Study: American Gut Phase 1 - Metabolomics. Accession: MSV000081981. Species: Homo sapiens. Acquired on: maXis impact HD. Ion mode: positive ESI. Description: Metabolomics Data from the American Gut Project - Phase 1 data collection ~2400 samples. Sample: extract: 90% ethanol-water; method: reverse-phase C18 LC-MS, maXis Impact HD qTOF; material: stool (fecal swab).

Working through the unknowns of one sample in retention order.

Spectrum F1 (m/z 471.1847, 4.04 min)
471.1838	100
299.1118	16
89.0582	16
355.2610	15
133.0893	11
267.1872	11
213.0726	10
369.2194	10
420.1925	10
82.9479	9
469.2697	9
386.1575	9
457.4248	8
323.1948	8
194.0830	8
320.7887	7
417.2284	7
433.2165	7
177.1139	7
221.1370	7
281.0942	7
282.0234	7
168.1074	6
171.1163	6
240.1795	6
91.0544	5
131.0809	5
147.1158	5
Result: Low-mass fragments fit 171.1163 C13H15+, 147.1158 C11H15+, 131.0809 C5H11N2O2+, 91.0544 C7H7+. Often a marker: 91.0544 (benzyl or tropylium); isomers are possible.

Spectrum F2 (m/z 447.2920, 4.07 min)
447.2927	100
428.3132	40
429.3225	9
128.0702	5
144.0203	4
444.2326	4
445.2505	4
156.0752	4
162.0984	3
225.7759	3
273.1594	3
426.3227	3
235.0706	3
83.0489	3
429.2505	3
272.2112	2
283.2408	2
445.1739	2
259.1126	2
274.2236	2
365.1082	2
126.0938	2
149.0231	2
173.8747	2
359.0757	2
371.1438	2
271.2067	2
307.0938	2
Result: Ion formula probably C21H44NaO8+. This ion alone may not settle the call.

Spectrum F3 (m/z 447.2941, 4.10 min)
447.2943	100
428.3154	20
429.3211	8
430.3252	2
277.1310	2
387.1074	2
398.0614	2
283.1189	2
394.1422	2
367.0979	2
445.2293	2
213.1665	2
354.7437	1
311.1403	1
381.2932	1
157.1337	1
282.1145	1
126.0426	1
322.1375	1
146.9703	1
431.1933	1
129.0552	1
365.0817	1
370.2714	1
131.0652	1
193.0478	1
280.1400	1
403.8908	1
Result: Ion formula probably C21H44NaO8+. This ion alone may not settle the call.
